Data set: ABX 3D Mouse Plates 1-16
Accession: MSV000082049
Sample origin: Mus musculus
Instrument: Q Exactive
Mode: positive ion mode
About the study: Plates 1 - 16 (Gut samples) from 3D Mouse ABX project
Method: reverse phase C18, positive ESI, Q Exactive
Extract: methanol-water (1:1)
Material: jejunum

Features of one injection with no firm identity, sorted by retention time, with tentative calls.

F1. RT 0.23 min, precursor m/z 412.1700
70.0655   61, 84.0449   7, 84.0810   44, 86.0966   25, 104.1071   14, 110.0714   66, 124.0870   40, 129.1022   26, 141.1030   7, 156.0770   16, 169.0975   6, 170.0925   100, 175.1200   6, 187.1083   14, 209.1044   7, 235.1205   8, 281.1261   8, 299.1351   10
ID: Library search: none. No confident formula. Small ions: 170.0925 C7H12N3O2+, 169.0975 C8H13N2O2+, 156.0770 C6H10N3O2+, 141.1030 C7H13N2O+, 124.0870 C6H10N3+, 110.0714 C5H8N3+, 104.1071 C5H14NO+, 86.0966 C5H12N+, 84.0810 C5H10N+, 84.0449 C4H6NO+, 70.0655 C4H8N+. Often a marker: 110.0714 (histidine immonium), 86.0966 (leucine or isoleucine immonium), 84.0810 (lysine or pipecolate immonium); isomers are possible.

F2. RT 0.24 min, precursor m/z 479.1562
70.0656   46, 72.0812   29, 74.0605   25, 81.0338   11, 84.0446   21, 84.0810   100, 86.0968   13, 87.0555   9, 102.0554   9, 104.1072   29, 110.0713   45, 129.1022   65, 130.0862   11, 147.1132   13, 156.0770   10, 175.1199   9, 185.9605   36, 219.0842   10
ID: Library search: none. Ranked ion formulas (unconfirmed): C16H27N6O9S+ (97% of fragment height). Small ions: 156.0770 C6H10N3O2+, 147.1132 C6H15N2O2+, 110.0713 C5H8N3+, 104.1072 C5H14NO+, 102.0554 C4H8NO2+, 87.0555 C3H7N2O+, 86.0968 C5H12N+, 84.0810 C5H10N+, 84.0446 C4H6NO+, 81.0338 C5H5O+, 74.0605 C3H8NO+, 72.0812 C4H10N+, 70.0656 C4H8N+. Often a marker: 110.0713 (histidine immonium), 104.1072 (choline), 84.0810 (lysine or pipecolate immonium); isomers are possible.

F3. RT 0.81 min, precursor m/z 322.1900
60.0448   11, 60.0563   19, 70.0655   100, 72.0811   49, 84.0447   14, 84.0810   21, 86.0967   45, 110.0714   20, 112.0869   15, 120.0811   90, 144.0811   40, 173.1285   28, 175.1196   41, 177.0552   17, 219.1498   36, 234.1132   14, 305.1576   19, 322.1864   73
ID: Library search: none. No confident formula. Small ions: 144.0811 C10H10N+, 120.0811 C8H10N+, 112.0869 C5H10N3+, 110.0714 C5H8N3+, 86.0967 C5H12N+, 84.0810 C5H10N+, 84.0447 C4H6NO+, 72.0811 C4H10N+, 70.0655 C4H8N+, 60.0448 C2H6NO+. Often a marker: 120.0811 (phenylalanine immonium), 110.0714 (histidine immonium), 86.0967 (leucine or isoleucine immonium); isomers are possible.

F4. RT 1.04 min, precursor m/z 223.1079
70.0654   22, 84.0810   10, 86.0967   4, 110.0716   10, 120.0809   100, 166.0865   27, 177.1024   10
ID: Likely Glycyl-phenylalanine, NCC(=O)NC(Cc1ccccc1)C(=O)O or a close isomer (C11H14N2O3, [M+H]+). (p = 0.89).
Annotated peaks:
177.1024: C10H13N2O+ (loss of CH2O2)
166.0865: C9H12NO2+ (loss of C2H3NO)
120.0809: C8H10N+ (loss of C3H5NO3)
86.0967: C5H12N+ (loss of C6H3NO3)
84.0810: C5H10N+ (loss of C6H5NO3)
70.0654: C4H8N+ (loss of C7H7NO3)
Ranked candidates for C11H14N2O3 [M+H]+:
Glycyl-phenylalanine, NCC(=O)NC(Cc1ccccc1)C(=O)O: 89%
not listed: 11%

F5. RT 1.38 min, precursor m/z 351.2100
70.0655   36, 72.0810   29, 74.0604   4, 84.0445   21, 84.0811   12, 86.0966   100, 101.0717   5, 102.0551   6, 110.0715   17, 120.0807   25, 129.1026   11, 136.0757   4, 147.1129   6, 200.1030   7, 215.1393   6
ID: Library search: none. Ranked ion formulas (unconfirmed): C19H31N2O2S+ (78% of fragment height). Small ions: 147.1129 C6H15N2O2+, 120.0807 C8H10N+, 110.0715 C5H8N3+, 102.0551 C4H8NO2+, 86.0966 C5H12N+, 84.0811 C5H10N+, 84.0445 C4H6NO+, 72.0810 C4H10N+, 70.0655 C4H8N+. Often a marker: 120.0807 (phenylalanine immonium), 110.0715 (histidine immonium), 86.0966 (leucine or isoleucine immonium); isomers are possible.

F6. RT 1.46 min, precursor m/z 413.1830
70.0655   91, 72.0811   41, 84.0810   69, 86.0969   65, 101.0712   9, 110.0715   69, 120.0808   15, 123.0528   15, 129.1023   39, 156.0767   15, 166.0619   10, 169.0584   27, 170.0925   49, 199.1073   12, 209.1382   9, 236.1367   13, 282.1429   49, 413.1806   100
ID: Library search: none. No confident formula. Small ions: 170.0925 C7H12N3O2+, 156.0767 C6H10N3O2+, 120.0808 C8H10N+, 110.0715 C5H8N3+, 101.0712 C4H9N2O+, 86.0969 C5H12N+, 84.0810 C5H10N+, 72.0811 C4H10N+, 70.0655 C4H8N+. Often a marker: 120.0808 (phenylalanine immonium), 110.0715 (histidine immonium), 86.0969 (leucine or isoleucine immonium); isomers are possible.

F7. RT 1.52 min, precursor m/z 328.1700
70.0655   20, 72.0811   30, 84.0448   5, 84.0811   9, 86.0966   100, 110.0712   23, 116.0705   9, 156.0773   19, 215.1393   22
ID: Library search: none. Ranked ion formulas (unconfirmed): C23H22NO+ (46% of fragment height). Assuming C23H22NO+: peaks explained: 86.0966 C5H12N+, 84.0811 C5H10N+, 84.0448 C4H6NO+, 72.0811 C4H10N+, 70.0655 C4H8N+.

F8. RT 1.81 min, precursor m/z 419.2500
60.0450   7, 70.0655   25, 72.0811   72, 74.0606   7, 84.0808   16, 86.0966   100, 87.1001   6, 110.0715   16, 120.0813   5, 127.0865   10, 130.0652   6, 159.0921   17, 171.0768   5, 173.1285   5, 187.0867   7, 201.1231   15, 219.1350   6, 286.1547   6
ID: Best ion formula, uncertain: C18H35N4O7+. (p = 0.69).
Annotated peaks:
286.1547: C16H20N3O2+ (loss of C2H15NO5)
219.1350: C9H19N2O4+
201.1231: C9H17N2O3+
187.0867: C11H11N2O+
173.1285: C8H17N2O2+
171.0768: C7H11N2O3+
159.0921: C10H11N2+
130.0652: C9H8N+
127.0865: C6H11N2O+
120.0813: C8H10N+
110.0715: C5H8N3+
86.0966: C5H12N+
84.0808: C5H10N+
74.0606: C3H8NO+
72.0811: C4H10N+
70.0655: C4H8N+
60.0450: C2H6NO+
